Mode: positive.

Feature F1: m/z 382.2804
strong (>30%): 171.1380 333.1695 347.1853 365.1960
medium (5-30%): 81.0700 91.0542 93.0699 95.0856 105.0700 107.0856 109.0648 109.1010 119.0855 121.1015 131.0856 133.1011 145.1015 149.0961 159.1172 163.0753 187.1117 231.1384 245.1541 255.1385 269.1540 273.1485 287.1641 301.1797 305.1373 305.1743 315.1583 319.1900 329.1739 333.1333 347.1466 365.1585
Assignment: Likely formula C18H36O7 ([M+NH4]+, ion C18H40NO7+). Eluted at 8.9 min.

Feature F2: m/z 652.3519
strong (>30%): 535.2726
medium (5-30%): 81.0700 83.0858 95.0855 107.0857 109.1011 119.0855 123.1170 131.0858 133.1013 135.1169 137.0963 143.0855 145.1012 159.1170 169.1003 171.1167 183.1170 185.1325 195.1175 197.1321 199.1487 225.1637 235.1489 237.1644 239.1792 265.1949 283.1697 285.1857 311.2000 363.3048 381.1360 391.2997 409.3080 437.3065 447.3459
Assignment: Likely formula C30H50O14 ([M+NH4]+, ion C30H54NO14+). A better scan would help confirm this. Eluted at 8.9 min.
Assigned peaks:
  81.0700 C6H9+
  83.0858 C6H11+
  95.0855 C7H11+
  107.0857 C8H11+
  109.1011 C8H13+
  119.0855 C9H11+
  123.1170 C9H15+
  131.0858 C10H11+
  133.1013 C10H13+
  135.1169 C10H15+
  137.0963 C9H13O+
  143.0855 C11H11+
  145.1012 C11H13+
  159.1170 C12H15+
  169.1003 C13H13+
  171.1167 C13H15+
  183.1170 C14H15+
  185.1325 C14H17+
  195.1175 C15H15+
  197.1321 C15H17+
  199.1487 C15H19+
  225.1637 C17H21+
  235.1489 C18H19+
  237.1644 C18H21+
  239.1792 C18H23+
  265.1949 C20H25+
  283.1697 C19H23O2+
  285.1857 C19H25O2+
  311.2000 C21H27O2+
  363.3048 C27H39+
  391.2997 C28H39O+
  437.3065 C29H41O3+
  447.3459 C28H47O4+

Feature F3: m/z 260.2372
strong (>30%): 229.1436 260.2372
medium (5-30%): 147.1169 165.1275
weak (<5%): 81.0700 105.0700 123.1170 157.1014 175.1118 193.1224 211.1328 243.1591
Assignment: Tentative composition C18H30N+. Another ion of the same compound would help confirm this. Eluted at 8.9 min.

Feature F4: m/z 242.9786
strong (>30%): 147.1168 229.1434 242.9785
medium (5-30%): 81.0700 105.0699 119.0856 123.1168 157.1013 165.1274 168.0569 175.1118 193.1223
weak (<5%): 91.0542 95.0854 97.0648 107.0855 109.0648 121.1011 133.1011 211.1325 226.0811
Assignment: No annotation. Eluted at 8.9 min.

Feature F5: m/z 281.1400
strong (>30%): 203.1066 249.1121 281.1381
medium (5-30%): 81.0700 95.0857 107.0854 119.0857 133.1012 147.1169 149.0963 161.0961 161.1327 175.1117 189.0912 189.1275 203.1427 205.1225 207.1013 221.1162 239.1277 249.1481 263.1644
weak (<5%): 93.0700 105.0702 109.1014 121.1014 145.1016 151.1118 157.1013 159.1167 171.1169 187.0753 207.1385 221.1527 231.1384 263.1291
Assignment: Likely formula C15H20O5 ([M+H]+, ion C15H21O5+). Eluted at 8.9 min.
Assigned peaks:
  81.0700 C6H9+
  93.0700 C7H9+
  95.0857 C7H11+
  105.0702 C8H9+
  107.0854 C8H11+
  109.1014 C8H13+
  119.0857 C9H11+
  121.1014 C9H13+
  133.1012 C10H13+
  145.1016 C11H13+
  147.1169 C11H15+
  149.0963 C10H13O+
  151.1118 C10H15O+
  157.1013 C12H13+
  159.1167 C12H15+
  161.0961 C11H13O+
  161.1327 C12H17+
  171.1169 C13H15+
  175.1117 C12H15O+
  187.0753 C12H11O2+
  189.0912 C12H13O2+
  189.1275 C13H17O+
  203.1066 C13H15O2+
  203.1427 C14H19O+
  205.1225 C13H17O2+
  207.1013 C12H15O3+
  207.1385 C13H19O2+
  239.1277 C13H19O4+
  249.1121 C14H17O4+
  281.1381 C15H21O5+ (precursor)

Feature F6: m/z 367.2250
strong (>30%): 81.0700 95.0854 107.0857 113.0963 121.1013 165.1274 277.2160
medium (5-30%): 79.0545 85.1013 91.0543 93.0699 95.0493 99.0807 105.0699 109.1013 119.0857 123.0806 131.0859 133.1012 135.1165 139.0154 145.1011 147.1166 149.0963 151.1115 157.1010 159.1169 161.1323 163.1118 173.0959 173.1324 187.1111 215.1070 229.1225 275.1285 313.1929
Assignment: Tentative composition C18H36ClO5+. Eluted at 8.9 min.
Assigned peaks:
  79.0545 C6H7+
  81.0700 C6H9+
  85.1013 C6H13+
  91.0543 C7H7+
  93.0699 C7H9+
  95.0493 C6H7O+
  95.0854 C7H11+
  99.0807 C6H11O+
  105.0699 C8H9+
  107.0857 C8H11+
  109.1013 C8H13+
  113.0963 C7H13O+
  119.0857 C9H11+
  121.1013 C9H13+
  123.0806 C8H11O+
  131.0859 C10H11+
  133.1012 C10H13+
  135.1165 C10H15+
  139.0154 C4H8ClO3+
  145.1011 C11H13+
  147.1166 C11H15+
  149.0963 C10H13O+
  151.1115 C10H15O+
  157.1010 C12H13+
  159.1169 C12H15+
  161.1323 C12H17+
  163.1118 C11H15O+
  165.1274 C11H17O+
  173.1324 C13H17+
  277.2160 C18H29O2+
  313.1929 C18H30ClO2+

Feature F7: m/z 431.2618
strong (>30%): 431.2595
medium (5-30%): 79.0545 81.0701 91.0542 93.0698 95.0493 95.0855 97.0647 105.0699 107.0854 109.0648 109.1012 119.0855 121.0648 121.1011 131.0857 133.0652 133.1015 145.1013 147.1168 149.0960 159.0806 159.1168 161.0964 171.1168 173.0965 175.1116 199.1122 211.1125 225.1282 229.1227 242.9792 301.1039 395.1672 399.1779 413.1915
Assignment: Likely formula C20H40O8 ([M+Na]+, ion C20H40NaO8+). Another ion of the same compound would help confirm this. Eluted at 8.9 min.
Assigned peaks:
  79.0545 C6H7+
  81.0701 C6H9+
  91.0542 C7H7+
  93.0698 C7H9+
  95.0493 C6H7O+
  95.0855 C7H11+
  97.0647 C6H9O+
  105.0699 C8H9+
  107.0854 C8H11+
  109.0648 C7H9O+
  109.1012 C8H13+
  119.0855 C9H11+
  121.0648 C8H9O+
  121.1011 C9H13+
  131.0857 C10H11+
  133.0652 C9H9O+
  133.1015 C10H13+
  145.1013 C11H13+
  147.1168 C11H15+
  149.0960 C10H13O+
  159.0806 C11H11O+
  159.1168 C12H15+
  161.0964 C11H13O+
  171.1168 C13H15+
  173.0965 C12H13O+
  175.1116 C12H15O+
  199.1122 C14H15O+
  211.1125 C15H15O+
  225.1282 C16H17O+
  229.1227 C15H17O2+
  431.2595 C20H40NaO8+ (precursor)

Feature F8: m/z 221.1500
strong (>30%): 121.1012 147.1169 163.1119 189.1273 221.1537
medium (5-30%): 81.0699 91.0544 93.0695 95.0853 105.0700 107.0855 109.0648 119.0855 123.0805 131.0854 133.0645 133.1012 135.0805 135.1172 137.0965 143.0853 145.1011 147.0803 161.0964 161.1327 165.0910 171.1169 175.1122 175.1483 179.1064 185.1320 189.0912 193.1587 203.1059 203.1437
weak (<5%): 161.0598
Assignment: Fragments with one fitting formula: 95.0853 C7H11+, 81.0699 C6H9+. Eluted at 9.0 min.

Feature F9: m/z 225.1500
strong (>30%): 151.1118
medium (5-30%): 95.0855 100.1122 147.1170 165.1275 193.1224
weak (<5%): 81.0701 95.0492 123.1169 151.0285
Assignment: Fragments with one fitting formula: 165.1275 C11H17O+, 151.1118 C10H15O+, 147.1170 C11H15+, 95.0855 C7H11+. Eluted at 9.0 min.

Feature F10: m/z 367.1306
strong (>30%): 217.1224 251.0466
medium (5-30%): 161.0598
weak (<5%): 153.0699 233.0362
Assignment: Tentative composition C20H24KO4+. A better scan would help confirm this. Eluted at 9.0 min.
Assigned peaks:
  153.0699 C12H9+
  161.0598 C10H9O2+
  217.1224 C14H17O2+
  233.0362 C14H10KO+
  251.0466 C14H12KO2+

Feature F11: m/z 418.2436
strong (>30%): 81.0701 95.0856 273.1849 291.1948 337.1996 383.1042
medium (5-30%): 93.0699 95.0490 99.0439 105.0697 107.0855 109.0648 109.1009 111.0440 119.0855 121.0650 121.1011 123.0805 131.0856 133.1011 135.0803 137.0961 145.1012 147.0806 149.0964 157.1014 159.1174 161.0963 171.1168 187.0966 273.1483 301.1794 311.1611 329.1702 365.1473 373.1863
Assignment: Tentative composition C20H36NO8+. Eluted at 9.0 min.
Assigned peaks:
  81.0701 C6H9+
  93.0699 C7H9+
  95.0490 C6H7O+
  95.0856 C7H11+
  99.0439 C5H7O2+
  105.0697 C8H9+
  107.0855 C8H11+
  109.0648 C7H9O+
  109.1009 C8H13+
  111.0440 C6H7O2+
  119.0855 C9H11+
  121.0650 C8H9O+
  121.1011 C9H13+
  123.0805 C8H11O+
  131.0856 C10H11+
  133.1011 C10H13+
  135.0803 C9H11O+
  137.0961 C9H13O+
  145.1012 C11H13+
  147.0806 C10H11O+
  149.0964 C10H13O+
  157.1014 C12H13+
  159.1174 C12H15+
  161.0963 C11H13O+
  171.1168 C13H15+
  187.0966 C9H15O4+
  273.1483 C17H21O3+
  273.1849 C18H25O2+
  291.1948 C18H27O3+
  301.1794 C19H25O3+
  373.1863 C18H29O8+

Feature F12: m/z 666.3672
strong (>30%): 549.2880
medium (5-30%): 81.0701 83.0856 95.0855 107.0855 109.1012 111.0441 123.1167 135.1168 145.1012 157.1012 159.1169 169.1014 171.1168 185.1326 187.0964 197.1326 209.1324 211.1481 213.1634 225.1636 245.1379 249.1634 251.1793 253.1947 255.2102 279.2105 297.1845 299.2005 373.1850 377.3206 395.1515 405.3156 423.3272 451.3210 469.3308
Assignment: Tentative composition C31H56NO14+. A better scan would help confirm this. Eluted at 9.1 min.
Assigned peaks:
  81.0701 C6H9+
  83.0856 C6H11+
  95.0855 C7H11+
  107.0855 C8H11+
  109.1012 C8H13+
  111.0441 C6H7O2+
  123.1167 C9H15+
  135.1168 C10H15+
  145.1012 C11H13+
  157.1012 C12H13+
  159.1169 C12H15+
  169.1014 C13H13+
  171.1168 C13H15+
  185.1326 C14H17+
  187.0964 C9H15O4+
  197.1326 C15H17+
  209.1324 C16H17+
  211.1481 C16H19+
  213.1634 C16H21+
  225.1636 C17H21+
  245.1379 C12H21O5+
  249.1634 C19H21+
  251.1793 C19H23+
  253.1947 C19H25+
  255.2102 C19H27+
  279.2105 C21H27+
  297.1845 C20H25O2+
  299.2005 C20H27O2+
  373.1850 C18H29O8+
  377.3206 C28H41+
  405.3156 C29H41O+
  423.3272 C29H43O2+
  451.3210 C30H43O3+
  469.3308 C30H45O4+

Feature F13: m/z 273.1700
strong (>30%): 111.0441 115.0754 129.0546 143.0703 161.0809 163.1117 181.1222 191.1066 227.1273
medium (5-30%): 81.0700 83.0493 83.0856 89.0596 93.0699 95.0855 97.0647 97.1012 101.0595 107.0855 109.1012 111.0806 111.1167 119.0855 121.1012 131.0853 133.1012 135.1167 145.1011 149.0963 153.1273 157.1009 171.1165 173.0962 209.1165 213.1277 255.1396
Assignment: Likely formula C14H24O5 ([M+H]+, ion C14H25O5+). A better scan would help confirm this. Eluted at 9.2 min.
Assigned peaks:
  81.0700 C6H9+
  83.0493 C5H7O+
  83.0856 C6H11+
  89.0596 C4H9O2+
  93.0699 C7H9+
  95.0855 C7H11+
  97.0647 C6H9O+
  97.1012 C7H13+
  101.0595 C5H9O2+
  107.0855 C8H11+
  109.1012 C8H13+
  111.0441 C6H7O2+
  111.0806 C7H11O+
  111.1167 C8H15+
  115.0754 C6H11O2+
  119.0855 C9H11+
  121.1012 C9H13+
  129.0546 C6H9O3+
  131.0853 C10H11+
  133.1012 C10H13+
  135.1167 C10H15+
  143.0703 C7H11O3+
  145.1011 C11H13+
  149.0963 C10H13O+
  153.1273 C10H17O+
  157.1009 C12H13+
  161.0809 C7H13O4+
  163.1117 C11H15O+
  171.1165 C13H15+
  173.0962 C12H13O+
  181.1222 C11H17O2+
  191.1066 C12H15O2+
  209.1165 C12H17O3+
  227.1273 C12H19O4+

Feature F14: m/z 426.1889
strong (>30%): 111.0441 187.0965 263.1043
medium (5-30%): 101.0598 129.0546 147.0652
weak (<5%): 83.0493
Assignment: Likely formula C18H29ClO8 ([M+NH4]+, ion C18H33ClNO8+). Another ion of the same compound would help confirm this. Eluted at 9.2 min.
Assigned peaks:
  83.0493 C5H7O+
  101.0598 C5H9O2+
  111.0441 C6H7O2+
  129.0546 C6H9O3+
  147.0652 C6H11O4+
  187.0965 C9H15O4+
  263.1043 C12H20ClO4+

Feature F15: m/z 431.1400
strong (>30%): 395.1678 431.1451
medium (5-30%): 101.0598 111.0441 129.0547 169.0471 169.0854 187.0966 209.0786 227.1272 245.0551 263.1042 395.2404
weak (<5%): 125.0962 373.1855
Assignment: Fragments with one fitting formula: 129.0547 C6H9O3+, 111.0441 C6H7O2+, 101.0598 C5H9O2+. Eluted at 9.2 min.

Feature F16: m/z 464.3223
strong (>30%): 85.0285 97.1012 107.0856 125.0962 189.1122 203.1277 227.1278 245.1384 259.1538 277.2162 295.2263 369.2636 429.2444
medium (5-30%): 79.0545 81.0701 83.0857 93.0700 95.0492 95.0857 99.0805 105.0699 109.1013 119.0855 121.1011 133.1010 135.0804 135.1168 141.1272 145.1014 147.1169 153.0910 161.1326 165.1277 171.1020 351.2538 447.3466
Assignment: Fragments with one fitting formula: 171.1020 C9H15O3+, 165.1277 C11H17O+, 161.1326 C12H17+, 147.1169 C11H15+, 145.1014 C11H13+, 141.1272 C9H17O+, 135.1168 C10H15+, 135.0804 C9H11O+, 133.1010 C10H13+, 125.0962 C8H13O+, 121.1011 C9H13+, 119.0855 C9H11+, 109.1013 C8H13+, 107.0856 C8H11+, 105.0699 C8H9+, 99.0805 C6H11O+, 97.1012 C7H13+, 95.0857 C7H11+, 95.0492 C6H7O+, 93.0700 C7H9+, 85.0285 C4H5O2+, 83.0857 C6H11+, 81.0701 C6H9+, 79.0545 C6H7+. Formula candidates: C23H46NO8+ (81% of fragment height). Eluted at 9.2 min.

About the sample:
Source given for the study: environmental samples
MS platform: Q Exactive
Sample: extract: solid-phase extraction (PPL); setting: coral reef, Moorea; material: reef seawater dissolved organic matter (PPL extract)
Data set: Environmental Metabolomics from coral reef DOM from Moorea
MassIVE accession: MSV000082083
